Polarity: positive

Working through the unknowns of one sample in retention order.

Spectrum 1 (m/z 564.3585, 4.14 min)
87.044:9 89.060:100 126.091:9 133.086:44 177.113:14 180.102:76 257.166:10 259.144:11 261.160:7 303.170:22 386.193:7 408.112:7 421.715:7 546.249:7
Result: Fragment formulas: 180.102 C10H14NO2+, 177.113 C8H17O4+, 133.086 C6H13O3+, 89.060 C4H9O2+. Tentative composition C24H54NO13+. Likely class: Organooxygen compounds.

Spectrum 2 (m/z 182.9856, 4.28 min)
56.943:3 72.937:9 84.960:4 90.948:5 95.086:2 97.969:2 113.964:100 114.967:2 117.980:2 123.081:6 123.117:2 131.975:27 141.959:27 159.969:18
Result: Reads as inorganic or metal-containing ion.

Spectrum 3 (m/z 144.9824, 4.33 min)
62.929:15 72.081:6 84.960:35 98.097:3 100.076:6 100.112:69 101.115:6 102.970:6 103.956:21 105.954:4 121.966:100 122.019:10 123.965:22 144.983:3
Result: Reads as inorganic or metal-containing ion. A better scan would help confirm this.

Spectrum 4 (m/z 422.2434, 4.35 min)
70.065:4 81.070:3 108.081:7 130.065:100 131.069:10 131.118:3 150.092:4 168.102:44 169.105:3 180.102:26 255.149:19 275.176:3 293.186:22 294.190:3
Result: Assigned ions: 168.102 C9H14NO2+, 130.065 C9H8N+. Likely formula C25H31N3O3 ([M+H]+, ion C25H32N3O3+).

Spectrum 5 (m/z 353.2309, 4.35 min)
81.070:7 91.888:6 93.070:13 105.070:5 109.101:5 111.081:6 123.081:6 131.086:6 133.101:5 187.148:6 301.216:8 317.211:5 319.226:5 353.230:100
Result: Precursor loses 2 H2O to 317.211. Tentative composition C18H34NaO5+. A better scan would help confirm this.

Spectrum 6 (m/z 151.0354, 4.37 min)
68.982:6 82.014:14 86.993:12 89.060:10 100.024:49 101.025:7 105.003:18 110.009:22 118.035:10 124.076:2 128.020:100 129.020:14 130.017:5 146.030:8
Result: Likely magnesium adduct ion: MgC5H7N2O2+.

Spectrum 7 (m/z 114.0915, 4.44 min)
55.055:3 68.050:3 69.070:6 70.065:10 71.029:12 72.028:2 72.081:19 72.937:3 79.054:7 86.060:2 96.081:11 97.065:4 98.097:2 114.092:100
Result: Precursor loses H2O to 96.081, H2O + NH3 to 79.054, C2H2O to 72.081, CH3NO to 69.070. Likely formula C6H11NO ([M+H]+, ion C6H12NO+).
Candidates for C6H11NO [M+H]+, with the chance of each: 3-iminohexan-2-one, CCCC(=N)C(C)=O: 0.08 | 2-Acetylpyrrolidine, CC(=O)C1CCCN1: 0.05 | 5-iminohexan-2-one, CC(=N)CCC(C)=O: 0.03 | other: 0.84

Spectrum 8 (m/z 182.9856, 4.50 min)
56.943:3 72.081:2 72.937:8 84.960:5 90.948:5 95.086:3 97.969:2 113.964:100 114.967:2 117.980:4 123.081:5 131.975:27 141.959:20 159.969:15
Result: Reads as inorganic or metal-containing ion.

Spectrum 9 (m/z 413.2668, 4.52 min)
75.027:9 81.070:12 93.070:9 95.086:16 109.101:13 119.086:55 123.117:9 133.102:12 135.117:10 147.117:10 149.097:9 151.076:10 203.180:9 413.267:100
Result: Main product ions: 119.086 C9H11+, 109.101 C8H13+, 95.086 C7H11+. Tentative composition C24H38NaO4+.

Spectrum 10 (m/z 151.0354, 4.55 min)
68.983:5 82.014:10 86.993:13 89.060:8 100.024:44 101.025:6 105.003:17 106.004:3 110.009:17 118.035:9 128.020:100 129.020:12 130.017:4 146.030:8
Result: Likely magnesium adduct ion: MgC5H7N2O2+.

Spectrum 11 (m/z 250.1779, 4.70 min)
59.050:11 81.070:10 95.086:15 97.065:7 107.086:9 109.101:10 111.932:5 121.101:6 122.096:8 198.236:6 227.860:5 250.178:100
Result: [M+Na]+ of C13H25NO2; a weak lead is 13-aminotridec-8-enoic acid, NCCCCC=CCCCCCCC(=O)O or something close to it. Likely class: Fatty Acyls. This ion alone may not settle the call.

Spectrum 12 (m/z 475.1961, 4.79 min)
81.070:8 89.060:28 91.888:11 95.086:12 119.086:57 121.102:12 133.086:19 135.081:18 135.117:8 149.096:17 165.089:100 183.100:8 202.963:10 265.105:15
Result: Tentative composition C20H36NaO9S+. This ion alone may not settle the call.

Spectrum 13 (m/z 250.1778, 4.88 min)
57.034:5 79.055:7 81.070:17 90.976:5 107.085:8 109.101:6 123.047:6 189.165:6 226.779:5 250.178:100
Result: [M+Na]+ of C13H25NO2; a weak lead is 13-aminotridec-8-enoic acid, NCCCCC=CCCCCCCC(=O)O or something close to it. Likely class: Fatty Acyls. This ion alone may not settle the call.

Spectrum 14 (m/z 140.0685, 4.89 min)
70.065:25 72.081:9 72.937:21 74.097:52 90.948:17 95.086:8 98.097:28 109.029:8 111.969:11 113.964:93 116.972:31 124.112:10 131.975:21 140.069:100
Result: By mass alone: 72.081 C4H10N+, 70.065 C4H8N+.

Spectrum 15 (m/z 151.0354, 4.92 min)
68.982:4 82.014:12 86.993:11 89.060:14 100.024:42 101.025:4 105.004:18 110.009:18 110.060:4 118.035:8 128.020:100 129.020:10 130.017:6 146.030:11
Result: Likely magnesium adduct ion: MgC5H7N2O2+.

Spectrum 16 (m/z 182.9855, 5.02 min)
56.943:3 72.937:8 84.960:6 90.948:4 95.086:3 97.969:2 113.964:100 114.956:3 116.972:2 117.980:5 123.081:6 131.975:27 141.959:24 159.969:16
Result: Reads as inorganic or metal-containing ion.

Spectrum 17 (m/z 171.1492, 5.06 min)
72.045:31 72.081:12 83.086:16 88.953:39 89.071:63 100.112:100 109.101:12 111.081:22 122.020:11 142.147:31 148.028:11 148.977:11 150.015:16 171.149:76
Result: Likely formula C9H18N2O ([M+H]+, ion C9H19N2O+).

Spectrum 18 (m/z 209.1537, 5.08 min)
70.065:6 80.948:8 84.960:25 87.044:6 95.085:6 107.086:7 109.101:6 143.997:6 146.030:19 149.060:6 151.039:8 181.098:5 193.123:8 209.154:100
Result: By mass alone: 109.101 C8H13+, 107.086 C8H11+, 95.085 C7H11+, 87.044 C4H7O2+.

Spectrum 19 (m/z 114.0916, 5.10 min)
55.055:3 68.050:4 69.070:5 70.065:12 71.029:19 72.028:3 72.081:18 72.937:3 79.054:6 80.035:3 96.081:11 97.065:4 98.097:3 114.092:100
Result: Precursor loses H2O to 96.081, H2O + NH3 to 79.054, C2H2O to 72.081, CH3NO to 69.070. Fragments: 72.081 C4H10N+, 70.065 C4H8N+. Likely formula C6H11NO ([M+H]+, ion C6H12NO+).

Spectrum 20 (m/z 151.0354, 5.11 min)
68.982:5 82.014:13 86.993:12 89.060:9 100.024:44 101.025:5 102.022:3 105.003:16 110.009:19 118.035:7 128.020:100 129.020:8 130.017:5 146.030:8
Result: Likely magnesium adduct ion: MgC5H7N2O2+.

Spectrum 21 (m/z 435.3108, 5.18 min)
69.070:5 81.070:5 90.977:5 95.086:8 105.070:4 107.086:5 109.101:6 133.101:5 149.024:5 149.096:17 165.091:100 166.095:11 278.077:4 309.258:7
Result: Fragments: 309.258 C23H33+, 165.091 C10H13O2+, 149.096 C10H13O+, 109.101 C8H13+, 95.086 C7H11+, 81.070 C6H9+. Tentative composition C26H43O5+.

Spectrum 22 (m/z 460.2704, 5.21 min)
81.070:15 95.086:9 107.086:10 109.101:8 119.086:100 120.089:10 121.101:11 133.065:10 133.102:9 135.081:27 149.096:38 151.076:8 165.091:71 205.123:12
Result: Tentative composition C26H38NO6+. A better scan would help confirm this.

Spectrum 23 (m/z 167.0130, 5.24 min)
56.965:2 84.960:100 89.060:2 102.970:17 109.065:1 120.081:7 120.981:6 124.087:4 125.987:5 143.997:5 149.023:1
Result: Reads as inorganic or metal-containing ion.

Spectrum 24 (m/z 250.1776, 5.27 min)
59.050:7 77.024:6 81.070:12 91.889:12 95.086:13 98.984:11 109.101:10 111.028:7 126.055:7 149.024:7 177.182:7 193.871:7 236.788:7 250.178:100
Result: Ion formula C13H25NNaO2+; adduct and structure open. This ion alone may not settle the call.

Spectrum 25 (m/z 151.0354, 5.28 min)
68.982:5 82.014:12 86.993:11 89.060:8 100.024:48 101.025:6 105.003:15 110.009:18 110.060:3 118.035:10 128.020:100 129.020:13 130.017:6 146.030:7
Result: Likely magnesium adduct ion: MgC5H7N2O2+.

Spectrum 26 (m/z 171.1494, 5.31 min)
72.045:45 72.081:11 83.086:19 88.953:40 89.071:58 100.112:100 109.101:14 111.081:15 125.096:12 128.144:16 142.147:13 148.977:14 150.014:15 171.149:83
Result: Precursor loses HNCO to 128.144. Main product ions: 100.112 C6H14N+, 89.071 C3H9N2O+. Likely formula C9H18N2O ([M+H]+, ion C9H19N2O+).

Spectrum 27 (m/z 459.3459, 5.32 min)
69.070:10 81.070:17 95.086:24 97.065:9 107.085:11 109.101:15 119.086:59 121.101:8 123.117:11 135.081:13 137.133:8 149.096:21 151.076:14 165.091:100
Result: Likely formula C29H46O4 ([M+H]+, ion C29H47O4+). Likely class: Prenol lipids.
Candidates for C29H46O4 [M+H]+, with the chance of each: CC(=CCCC(C)CCCC(C)CCCC1(C)CCc2c(C)c(O)c(C)c(C)c2O1)C(=O)O (in silico): 0.13 | Cc1c(C)c2c(c(C=O)c1O)CCC(C)(C(=O)CCC(C)CCCC(C)CCCC(C)C)O2: 0.04 | other: 0.83

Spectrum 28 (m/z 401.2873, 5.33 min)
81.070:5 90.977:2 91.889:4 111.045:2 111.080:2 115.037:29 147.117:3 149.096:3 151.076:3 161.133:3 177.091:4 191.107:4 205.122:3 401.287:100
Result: Likely formula C20H42O6 ([M+Na]+, ion C20H42NaO6+). A better scan would help confirm this.

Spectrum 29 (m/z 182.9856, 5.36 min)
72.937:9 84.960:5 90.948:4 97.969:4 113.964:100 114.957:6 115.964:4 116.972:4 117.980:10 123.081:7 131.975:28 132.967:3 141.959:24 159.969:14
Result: Reads as inorganic or metal-containing ion.
